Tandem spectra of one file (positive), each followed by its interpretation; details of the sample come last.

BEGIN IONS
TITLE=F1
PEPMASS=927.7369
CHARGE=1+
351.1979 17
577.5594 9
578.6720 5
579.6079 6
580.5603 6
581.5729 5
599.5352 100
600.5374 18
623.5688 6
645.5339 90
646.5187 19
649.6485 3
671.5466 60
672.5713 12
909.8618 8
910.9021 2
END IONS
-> The ion is C59H100NaO6+. This scan alone may not settle the call. It comes off at 70.4 min.

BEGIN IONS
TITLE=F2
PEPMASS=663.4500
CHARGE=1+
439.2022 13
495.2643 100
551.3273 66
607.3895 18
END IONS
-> [M+H]+ of C42H63O4P, probably Tris(2,4-di-tert-butylphenyl)phosphate, CC(C)(C)c1ccc(OP(=O)(Oc2ccc(C(C)(C)C)cc2C(C)(C)C)Oc2ccc(C(C)(C)C)cc2C(C)(C)C)c(C(C)(C)C)c1. Likely class: Organic phosphoric acids and derivatives. Confidence 0.80. It comes off at 69.2 min.
Possible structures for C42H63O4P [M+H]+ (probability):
0.80 Tris(2,4-di-tert-butylphenyl)phosphate, CC(C)(C)c1ccc(OP(=O)(Oc2ccc(C(C)(C)C)cc2C(C)(C)C)Oc2ccc(C(C)(C)C)cc2C(C)(C)C)c(C(C)(C)C)c1
0.04 tris(3,5-ditert-butylphenyl) phosphate, CC(C)(C)c1cc(OP(=O)(Oc2cc(C(C)(C)C)cc(C(C)(C)C)c2)Oc2cc(C(C)(C)C)cc(C(C)(C)C)c2)cc(C(C)(C)C)c1
0.16 not listed
Fragment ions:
m/z 607.3895 C38H56O4P+
m/z 551.3273 C34H48O4P+
m/z 495.2643 C30H40O4P+
m/z 439.2022 C26H32O4P+

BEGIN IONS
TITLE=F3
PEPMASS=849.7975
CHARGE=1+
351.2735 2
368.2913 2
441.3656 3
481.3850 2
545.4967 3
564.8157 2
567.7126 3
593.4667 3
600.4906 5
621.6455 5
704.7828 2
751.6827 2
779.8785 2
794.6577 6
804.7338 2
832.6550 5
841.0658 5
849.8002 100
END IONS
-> Tentative composition C53H105N2O5+. This scan alone may not settle the call. It comes off at 69.6 min.

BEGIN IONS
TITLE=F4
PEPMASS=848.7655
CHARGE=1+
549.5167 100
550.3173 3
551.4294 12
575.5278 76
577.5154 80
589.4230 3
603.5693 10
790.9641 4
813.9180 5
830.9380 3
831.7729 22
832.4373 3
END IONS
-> The ion is C53H102NO6+. Likely class: Glycerolipids. Confidence 0.98. It comes off at 70.7 min.
Fragment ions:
m/z 603.5693 C40H75O3+
m/z 577.5154 C37H69O4+
m/z 575.5278 C37H69NO3+•
m/z 551.4294 C33H59O6+

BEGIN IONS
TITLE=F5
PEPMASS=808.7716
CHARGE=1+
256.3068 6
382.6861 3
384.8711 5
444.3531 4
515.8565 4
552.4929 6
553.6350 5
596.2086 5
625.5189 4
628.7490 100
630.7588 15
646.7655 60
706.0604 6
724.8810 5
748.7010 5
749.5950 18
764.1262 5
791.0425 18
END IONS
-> Tentative composition C51H102NO5+. This scan alone may not settle the call. It comes off at 70.7 min.

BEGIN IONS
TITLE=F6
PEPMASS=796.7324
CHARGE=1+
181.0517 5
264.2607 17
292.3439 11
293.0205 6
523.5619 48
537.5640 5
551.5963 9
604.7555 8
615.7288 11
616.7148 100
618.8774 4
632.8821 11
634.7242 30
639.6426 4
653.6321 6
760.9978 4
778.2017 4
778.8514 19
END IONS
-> The ion is C49H98NO6+. This scan alone may not settle the call. It comes off at 70.6 min.

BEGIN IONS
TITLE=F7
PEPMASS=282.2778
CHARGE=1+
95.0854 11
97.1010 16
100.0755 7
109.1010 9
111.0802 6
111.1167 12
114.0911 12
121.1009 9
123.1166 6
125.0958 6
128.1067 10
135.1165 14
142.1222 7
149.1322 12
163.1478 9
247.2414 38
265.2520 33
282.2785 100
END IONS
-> A weak lead: FA 18:1 amide, C18H35NO, [M+H]+. Confidence 0.53. It comes off at 69.8 min.
Fragment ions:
m/z 282.2785 C18H36NO+ (precursor)
m/z 265.2520 C18H33O+
m/z 247.2414 C18H31+
m/z 149.1322 C11H17+
m/z 142.1222 C8H16NO+
m/z 135.1165 C10H15+
m/z 128.1067 C7H14NO+
m/z 125.0958 C8H13O+
m/z 123.1166 C9H15+
m/z 121.1009 C9H13+
m/z 114.0911 C6H12NO+
m/z 111.1167 C8H15+
m/z 111.0802 C7H11O+
m/z 109.1010 C8H13+
m/z 100.0755 C5H10NO+
m/z 97.1010 C7H13+
m/z 95.0854 C7H11+

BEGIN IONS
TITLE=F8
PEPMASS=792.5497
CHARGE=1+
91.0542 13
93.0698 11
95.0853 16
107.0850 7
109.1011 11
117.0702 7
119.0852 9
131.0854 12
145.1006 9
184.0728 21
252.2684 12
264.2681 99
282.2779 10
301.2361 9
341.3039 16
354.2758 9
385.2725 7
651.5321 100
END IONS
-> The ion is C45H79NO8P+. Likely class: Glycerophospholipids. Confidence 1.00. It comes off at 69.7 min.
Fragment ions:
m/z 354.2758 C17H41NO4P+
m/z 341.3039 C21H41O3+
m/z 301.2361 C17H33O4+
m/z 282.2779 C18H36NO+
m/z 264.2681 C18H34N+
m/z 252.2684 C17H34N+
m/z 184.0728 C5H15NO4P+
m/z 145.1006 C11H13+
m/z 131.0854 C10H11+
m/z 119.0852 C9H11+
m/z 117.0702 C9H9+
m/z 109.1011 C8H13+
m/z 107.0850 C8H11+
m/z 95.0853 C7H11+
m/z 93.0698 C7H9+
m/z 91.0542 C7H7+

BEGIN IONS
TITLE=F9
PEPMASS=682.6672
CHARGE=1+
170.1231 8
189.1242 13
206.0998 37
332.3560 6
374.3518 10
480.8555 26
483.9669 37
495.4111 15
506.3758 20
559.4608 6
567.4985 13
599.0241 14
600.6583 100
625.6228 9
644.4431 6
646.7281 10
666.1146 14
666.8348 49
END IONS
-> Tentative composition C43H88NO4+. It comes off at 70.7 min.

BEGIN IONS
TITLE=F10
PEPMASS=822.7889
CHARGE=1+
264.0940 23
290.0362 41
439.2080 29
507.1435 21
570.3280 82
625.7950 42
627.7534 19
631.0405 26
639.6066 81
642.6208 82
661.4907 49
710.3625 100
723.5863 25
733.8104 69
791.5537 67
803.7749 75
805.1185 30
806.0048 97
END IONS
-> Tentative composition C52H104NO5+. This scan alone may not settle the call. It comes off at 70.0 min.

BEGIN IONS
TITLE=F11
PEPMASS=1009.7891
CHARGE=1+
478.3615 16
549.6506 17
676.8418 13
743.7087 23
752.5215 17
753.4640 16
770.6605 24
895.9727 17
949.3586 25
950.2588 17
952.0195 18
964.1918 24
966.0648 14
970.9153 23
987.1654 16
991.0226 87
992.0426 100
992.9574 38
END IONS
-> Tentative composition C65H105N2O6+. Another ion of the same compound would help confirm this. It comes off at 69.2 min.

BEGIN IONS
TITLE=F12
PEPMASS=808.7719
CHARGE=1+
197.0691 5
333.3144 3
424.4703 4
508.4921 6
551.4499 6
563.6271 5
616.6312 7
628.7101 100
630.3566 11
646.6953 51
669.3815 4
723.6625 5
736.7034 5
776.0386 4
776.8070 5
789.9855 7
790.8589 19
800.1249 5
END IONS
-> Tentative composition C51H102NO5+. This scan alone may not settle the call. It comes off at 69.5 min.

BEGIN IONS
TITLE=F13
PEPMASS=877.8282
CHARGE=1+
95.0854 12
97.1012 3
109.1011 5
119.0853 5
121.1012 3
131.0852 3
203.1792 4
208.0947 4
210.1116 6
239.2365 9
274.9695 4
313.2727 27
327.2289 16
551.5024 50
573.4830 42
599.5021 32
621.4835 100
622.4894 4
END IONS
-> Tentative composition C55H109N2O5+. Another ion of the same compound would help confirm this. It comes off at 70.5 min.

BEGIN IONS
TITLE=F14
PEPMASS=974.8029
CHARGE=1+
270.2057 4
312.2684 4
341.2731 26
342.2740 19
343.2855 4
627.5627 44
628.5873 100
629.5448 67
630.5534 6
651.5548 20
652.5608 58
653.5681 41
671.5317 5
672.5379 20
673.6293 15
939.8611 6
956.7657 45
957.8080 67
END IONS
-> Tentative composition C63H106NO6+. The selected precursor is its M+2 isotope peak. Confidence 0.60. It comes off at 70.3 min.

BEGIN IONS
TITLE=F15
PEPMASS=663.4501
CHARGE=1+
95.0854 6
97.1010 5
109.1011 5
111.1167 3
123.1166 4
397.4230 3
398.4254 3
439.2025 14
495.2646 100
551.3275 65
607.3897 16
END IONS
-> [M+H]+ of C42H63O4P, probably Tris(2,4-di-tert-butylphenyl)phosphate, CC(C)(C)c1ccc(OP(=O)(Oc2ccc(C(C)(C)C)cc2C(C)(C)C)Oc2ccc(C(C)(C)C)cc2C(C)(C)C)c(C(C)(C)C)c1. Likely class: Organic phosphoric acids and derivatives. Confidence 0.79. It comes off at 70.2 min.
Possible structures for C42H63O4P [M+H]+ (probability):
0.79 Tris(2,4-di-tert-butylphenyl)phosphate, CC(C)(C)c1ccc(OP(=O)(Oc2ccc(C(C)(C)C)cc2C(C)(C)C)Oc2ccc(C(C)(C)C)cc2C(C)(C)C)c(C(C)(C)C)c1
0.04 tris(3,5-ditert-butylphenyl) phosphate, CC(C)(C)c1cc(OP(=O)(Oc2cc(C(C)(C)C)cc(C(C)(C)C)c2)Oc2cc(C(C)(C)C)cc(C(C)(C)C)c2)cc(C(C)(C)C)c1
0.17 not listed
Fragment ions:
m/z 607.3897 C38H56O4P+
m/z 551.3275 C34H48O4P+
m/z 495.2646 C30H40O4P+
m/z 439.2025 C26H32O4P+
m/z 109.1011 C8H13+
m/z 97.1010 C7H13+
m/z 95.0854 C7H11+

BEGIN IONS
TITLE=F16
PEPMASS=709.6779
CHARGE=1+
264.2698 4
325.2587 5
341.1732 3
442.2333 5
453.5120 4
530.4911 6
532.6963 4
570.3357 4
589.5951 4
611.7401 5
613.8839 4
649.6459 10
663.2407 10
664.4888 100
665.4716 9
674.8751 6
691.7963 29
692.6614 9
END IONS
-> Tentative composition C44H89N2O4+. Another ion of the same compound would help confirm this. Some main peaks are unassigned, so the spectrum may be mixed. It comes off at 70.4 min.

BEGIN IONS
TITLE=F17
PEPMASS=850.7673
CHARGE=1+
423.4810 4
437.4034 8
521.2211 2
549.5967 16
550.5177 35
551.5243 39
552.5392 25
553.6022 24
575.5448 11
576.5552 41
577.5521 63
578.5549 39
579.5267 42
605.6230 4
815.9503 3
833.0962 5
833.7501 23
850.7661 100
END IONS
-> Tentative composition C53H102NO6+. The selected precursor is its M+2 isotope peak. It comes off at 70.7 min.

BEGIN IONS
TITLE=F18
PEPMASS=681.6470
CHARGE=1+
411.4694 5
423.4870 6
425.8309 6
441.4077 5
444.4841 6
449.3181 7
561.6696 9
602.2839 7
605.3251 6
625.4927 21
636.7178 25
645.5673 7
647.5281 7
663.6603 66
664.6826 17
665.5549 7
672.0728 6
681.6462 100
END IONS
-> Tentative composition C42H85N2O4+. This scan alone may not settle the call. Some main peaks are unassigned, so the spectrum may be mixed. It comes off at 69.3 min.

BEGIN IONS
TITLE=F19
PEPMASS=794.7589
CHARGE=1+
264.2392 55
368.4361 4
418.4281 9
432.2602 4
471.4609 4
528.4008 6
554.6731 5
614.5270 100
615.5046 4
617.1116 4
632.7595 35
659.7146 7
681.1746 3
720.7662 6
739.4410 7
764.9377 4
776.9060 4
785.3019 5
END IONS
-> Tentative composition C50H100NO5+. This scan alone may not settle the call. It comes off at 70.1 min.

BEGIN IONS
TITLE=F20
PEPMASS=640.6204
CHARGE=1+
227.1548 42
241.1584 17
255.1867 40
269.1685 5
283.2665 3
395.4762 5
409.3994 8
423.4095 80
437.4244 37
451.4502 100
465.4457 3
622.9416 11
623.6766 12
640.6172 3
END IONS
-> Tentative composition C40H82NO4+. It comes off at 69.4 min.

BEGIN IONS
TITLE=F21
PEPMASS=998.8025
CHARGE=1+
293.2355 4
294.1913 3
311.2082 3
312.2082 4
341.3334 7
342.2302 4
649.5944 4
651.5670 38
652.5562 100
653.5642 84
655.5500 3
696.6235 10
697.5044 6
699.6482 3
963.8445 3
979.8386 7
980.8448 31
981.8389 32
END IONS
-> Tentative composition C65H106NO6+. It comes off at 70.1 min.

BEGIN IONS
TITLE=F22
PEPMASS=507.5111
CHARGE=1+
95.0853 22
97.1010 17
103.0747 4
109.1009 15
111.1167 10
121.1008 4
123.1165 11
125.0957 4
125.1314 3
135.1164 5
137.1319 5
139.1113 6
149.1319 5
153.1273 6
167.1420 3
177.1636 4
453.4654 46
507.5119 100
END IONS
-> Tentative composition C34H67O2+. Confidence 0.52. It comes off at 69.8 min.
Fragment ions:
m/z 507.5119 C34H67O2+ (precursor)
m/z 453.4654 C30H61O2+
m/z 177.1636 C13H21+
m/z 167.1420 C11H19O+
m/z 153.1273 C10H17O+
m/z 149.1319 C11H17+
m/z 139.1113 C9H15O+
m/z 137.1319 C10H17+
m/z 135.1164 C10H15+
m/z 125.1314 C9H17+
m/z 125.0957 C8H13O+
m/z 123.1165 C9H15+
m/z 121.1008 C9H13+
m/z 111.1167 C8H15+
m/z 109.1009 C8H13+
m/z 103.0747 C5H11O2+
m/z 97.1010 C7H13+
m/z 95.0853 C7H11+

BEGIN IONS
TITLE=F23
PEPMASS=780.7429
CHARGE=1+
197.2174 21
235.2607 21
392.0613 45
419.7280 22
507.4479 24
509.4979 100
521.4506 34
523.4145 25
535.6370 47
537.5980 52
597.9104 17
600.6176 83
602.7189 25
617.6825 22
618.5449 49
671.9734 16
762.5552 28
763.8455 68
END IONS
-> Tentative composition C49H98NO5+. This scan alone may not settle the call. It comes off at 69.5 min.

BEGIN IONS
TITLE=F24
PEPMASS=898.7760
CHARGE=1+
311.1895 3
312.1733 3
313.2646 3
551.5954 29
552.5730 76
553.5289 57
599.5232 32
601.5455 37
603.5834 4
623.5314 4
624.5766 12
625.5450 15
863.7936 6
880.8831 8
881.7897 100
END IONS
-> Tentative composition C57H104NO6+. This scan alone may not settle the call. It comes off at 70.2 min.

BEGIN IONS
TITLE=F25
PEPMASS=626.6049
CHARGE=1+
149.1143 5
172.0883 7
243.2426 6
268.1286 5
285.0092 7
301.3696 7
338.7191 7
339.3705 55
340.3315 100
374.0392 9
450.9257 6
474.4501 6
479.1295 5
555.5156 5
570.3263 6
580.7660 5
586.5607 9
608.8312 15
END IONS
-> Tentative composition C39H80NO4+. Confidence 0.53. It comes off at 69.6 min.
Fragment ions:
m/z 474.4501 C28H60NO4+

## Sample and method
Organism: Mus musculus
Acquired on: LTQ Orbitrap Velos
Study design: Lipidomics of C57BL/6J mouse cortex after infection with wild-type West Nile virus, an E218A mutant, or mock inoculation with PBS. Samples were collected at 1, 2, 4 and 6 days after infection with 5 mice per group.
Time: 1 days
Material: brain cortex
Method: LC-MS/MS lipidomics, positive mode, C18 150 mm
Treatment: wild-type West Nile virus
Strain: C57BL/6J
Extract: MPLEx chloroform/methanol, lipid phase
Title: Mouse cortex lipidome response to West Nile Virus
